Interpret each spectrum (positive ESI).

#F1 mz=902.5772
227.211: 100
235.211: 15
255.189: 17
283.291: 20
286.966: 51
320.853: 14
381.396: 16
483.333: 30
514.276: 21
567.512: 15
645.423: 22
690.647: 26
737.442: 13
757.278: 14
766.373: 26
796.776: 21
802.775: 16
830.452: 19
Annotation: Best ion formula, uncertain: C47H85NO13P+. A better scan would help confirm this. Some main peaks are unassigned, so the spectrum may be mixed. Retention 933 s.

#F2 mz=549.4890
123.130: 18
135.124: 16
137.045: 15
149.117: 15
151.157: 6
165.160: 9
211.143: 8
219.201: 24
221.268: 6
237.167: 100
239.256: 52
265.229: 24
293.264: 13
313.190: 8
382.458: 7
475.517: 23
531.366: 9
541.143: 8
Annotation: Composition C35H65O4+; not identified further. A better scan would help confirm this. Some main peaks are unassigned, so the spectrum may be mixed. Retention 910 s.

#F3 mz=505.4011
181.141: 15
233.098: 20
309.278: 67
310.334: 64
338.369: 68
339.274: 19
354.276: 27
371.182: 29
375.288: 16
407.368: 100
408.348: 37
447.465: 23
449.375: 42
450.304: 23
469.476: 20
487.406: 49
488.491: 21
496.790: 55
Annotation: Best ion formula, uncertain: C30H53N2O4+. A better scan would help confirm this. Retention 954 s.

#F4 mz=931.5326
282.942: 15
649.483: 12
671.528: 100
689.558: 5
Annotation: Likely formula C49H81O13P ([M+Na]+, ion C49H81NaO13P+). Class: Glycerophospholipids. A better scan would help confirm this. Retention 914 s.

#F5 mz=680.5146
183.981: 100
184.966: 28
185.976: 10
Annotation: Best ion formula, uncertain: C36H73NO8P+. The selected precursor is its M+2 isotope peak. Retention 987 s.

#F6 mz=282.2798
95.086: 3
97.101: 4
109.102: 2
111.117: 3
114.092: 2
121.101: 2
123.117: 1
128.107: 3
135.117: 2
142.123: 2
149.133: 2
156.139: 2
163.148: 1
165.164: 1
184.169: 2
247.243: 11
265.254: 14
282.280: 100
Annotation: Tentatively the lipid FA 18:1 amide (C18H35NO, [M+H]+). Retention 927 s.

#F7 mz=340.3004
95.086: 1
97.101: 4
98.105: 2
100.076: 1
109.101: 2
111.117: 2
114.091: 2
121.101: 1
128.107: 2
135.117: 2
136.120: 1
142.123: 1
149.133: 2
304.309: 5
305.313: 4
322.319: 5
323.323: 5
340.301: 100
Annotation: Best ion formula, uncertain: C24H38N+. A better scan would help confirm this. Retention 858 s.

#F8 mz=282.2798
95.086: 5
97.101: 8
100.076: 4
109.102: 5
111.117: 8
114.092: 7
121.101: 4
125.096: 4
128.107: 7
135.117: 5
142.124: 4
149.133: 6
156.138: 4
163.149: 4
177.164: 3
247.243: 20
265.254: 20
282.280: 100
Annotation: Tentatively the lipid FA 18:1 amide (C18H35NO, [M+H]+). Retention 851 s.

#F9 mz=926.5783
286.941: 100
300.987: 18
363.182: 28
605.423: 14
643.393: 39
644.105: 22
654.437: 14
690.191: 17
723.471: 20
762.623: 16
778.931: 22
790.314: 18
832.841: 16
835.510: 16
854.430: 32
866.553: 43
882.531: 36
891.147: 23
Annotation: Best ion formula, uncertain: C49H85NO13P+. Retention 907 s.

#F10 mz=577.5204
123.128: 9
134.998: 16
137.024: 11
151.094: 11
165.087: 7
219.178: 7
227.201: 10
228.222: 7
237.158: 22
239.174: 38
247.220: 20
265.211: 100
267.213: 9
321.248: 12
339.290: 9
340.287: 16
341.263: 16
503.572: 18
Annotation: Fragments: 339.290 C21H39O3+, 227.201 C14H27O2+, 137.024 C7H5O3+. Best ion formula, uncertain: C37H69O4+. Some main peaks are unassigned, so the spectrum may be mixed. Retention 948 s.

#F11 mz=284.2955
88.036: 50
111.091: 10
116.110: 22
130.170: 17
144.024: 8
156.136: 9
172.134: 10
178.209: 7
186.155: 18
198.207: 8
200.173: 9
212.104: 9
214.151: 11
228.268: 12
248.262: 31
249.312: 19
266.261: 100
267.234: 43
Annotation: Composition C18H38NO+; not identified further. Some main peaks are unassigned, so the spectrum may be mixed. Retention 922 s.

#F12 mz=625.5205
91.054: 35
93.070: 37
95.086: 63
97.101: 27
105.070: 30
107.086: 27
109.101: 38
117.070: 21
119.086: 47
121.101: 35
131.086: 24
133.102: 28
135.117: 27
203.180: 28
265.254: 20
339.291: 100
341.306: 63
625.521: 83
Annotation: Assigned ions: 341.306 C21H41O3+, 339.291 C21H39O3+, 95.086 C7H11+. Best ion formula, uncertain: C41H69O4+. Retention 976 s.

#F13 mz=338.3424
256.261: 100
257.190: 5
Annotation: Composition C22H44NO+; not identified further. A better scan would help confirm this. Some main peaks are unassigned, so the spectrum may be mixed. Retention 953 s.

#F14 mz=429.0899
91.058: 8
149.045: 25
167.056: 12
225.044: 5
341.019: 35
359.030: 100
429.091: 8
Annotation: Likely siloxane background ion. Retention 1006 s.

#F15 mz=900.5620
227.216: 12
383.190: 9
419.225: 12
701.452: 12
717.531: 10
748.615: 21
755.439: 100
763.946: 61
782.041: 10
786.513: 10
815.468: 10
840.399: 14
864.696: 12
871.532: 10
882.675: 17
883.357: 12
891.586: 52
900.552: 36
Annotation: Best ion formula, uncertain: C47H83NO13P+. Another ion of the same compound would help confirm this. Retention 898 s.

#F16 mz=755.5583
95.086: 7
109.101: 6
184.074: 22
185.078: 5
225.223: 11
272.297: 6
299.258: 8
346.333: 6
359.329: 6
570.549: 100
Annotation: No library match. Candidate ion formulas, none certain: C45H75N2O7+ (score 0.13, explains 65%). Fragments with one fitting formula: 109.101 C8H13+, 95.086 C7H11+. Retention 974 s.

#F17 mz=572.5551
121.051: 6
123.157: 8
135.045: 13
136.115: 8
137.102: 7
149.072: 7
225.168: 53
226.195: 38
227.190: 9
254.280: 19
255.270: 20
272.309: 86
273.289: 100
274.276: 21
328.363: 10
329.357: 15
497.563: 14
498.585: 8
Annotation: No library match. No confident formula. Fragments with one fitting formula: 121.051 C5H5N4+. Retention 991 s.

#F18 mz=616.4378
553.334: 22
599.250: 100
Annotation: Composition C40H58NO4+; not identified further. A better scan would help confirm this. Some main peaks are unassigned, so the spectrum may be mixed. Retention 887 s.

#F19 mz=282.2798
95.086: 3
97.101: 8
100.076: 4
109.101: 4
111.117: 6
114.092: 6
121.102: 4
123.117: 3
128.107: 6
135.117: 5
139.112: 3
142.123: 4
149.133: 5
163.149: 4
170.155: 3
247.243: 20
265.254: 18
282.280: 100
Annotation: Tentatively the lipid FA 18:1 amide (C18H35NO, [M+H]+). Retention 1003 s.

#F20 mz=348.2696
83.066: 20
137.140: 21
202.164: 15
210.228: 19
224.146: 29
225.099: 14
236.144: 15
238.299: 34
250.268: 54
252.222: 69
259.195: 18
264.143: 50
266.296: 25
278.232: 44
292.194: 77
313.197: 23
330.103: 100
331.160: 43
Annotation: Composition C25H34N+; not identified further. A better scan would help confirm this. Some main peaks are unassigned, so the spectrum may be mixed. Retention 856 s.

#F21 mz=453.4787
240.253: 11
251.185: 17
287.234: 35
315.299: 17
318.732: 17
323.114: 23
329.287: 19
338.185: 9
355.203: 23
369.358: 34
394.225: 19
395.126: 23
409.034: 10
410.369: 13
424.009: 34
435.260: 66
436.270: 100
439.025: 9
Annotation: Best ion formula, uncertain: C29H61N2O+. A better scan would help confirm this. Some main peaks are unassigned, so the spectrum may be mixed. Retention 923 s.

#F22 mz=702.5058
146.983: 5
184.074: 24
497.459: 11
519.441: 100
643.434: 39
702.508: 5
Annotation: Tentatively the lipid PC O-28:0;O (C36H74NO8P, [M+Na]+). Retention 932 s.

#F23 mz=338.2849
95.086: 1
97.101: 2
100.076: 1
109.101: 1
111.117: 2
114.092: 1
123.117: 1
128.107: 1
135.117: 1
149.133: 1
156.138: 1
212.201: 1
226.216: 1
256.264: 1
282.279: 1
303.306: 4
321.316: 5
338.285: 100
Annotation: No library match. No confident formula. Fragments with one fitting formula: 149.133 C11H17+, 135.117 C10H15+, 128.107 C7H14NO+, 111.117 C8H15+, 97.101 C7H13+. Retention 876 s.

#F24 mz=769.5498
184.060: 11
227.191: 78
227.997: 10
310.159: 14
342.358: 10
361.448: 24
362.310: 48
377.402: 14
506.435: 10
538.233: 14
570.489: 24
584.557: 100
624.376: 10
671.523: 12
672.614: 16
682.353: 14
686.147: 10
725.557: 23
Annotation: Best ion formula, uncertain: C42H78N2O8P+. A better scan would help confirm this. Retention 1002 s.

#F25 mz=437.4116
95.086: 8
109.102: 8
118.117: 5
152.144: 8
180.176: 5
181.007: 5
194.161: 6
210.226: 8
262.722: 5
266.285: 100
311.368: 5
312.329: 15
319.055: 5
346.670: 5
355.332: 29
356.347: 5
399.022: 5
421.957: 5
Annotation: Best ion formula, uncertain: C27H53N2O2+. A better scan would help confirm this. Retention 903 s.

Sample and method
Source: Homo sapiens
MS platform: LTQ Orbitrap Velos
Preparation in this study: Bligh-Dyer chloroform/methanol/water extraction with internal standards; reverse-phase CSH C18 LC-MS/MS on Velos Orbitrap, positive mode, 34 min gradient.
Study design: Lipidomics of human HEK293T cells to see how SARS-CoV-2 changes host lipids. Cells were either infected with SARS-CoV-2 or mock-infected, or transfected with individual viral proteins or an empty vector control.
Material: cells
Treatment: mock infection
Strain: HEK293T-ACE2
Title: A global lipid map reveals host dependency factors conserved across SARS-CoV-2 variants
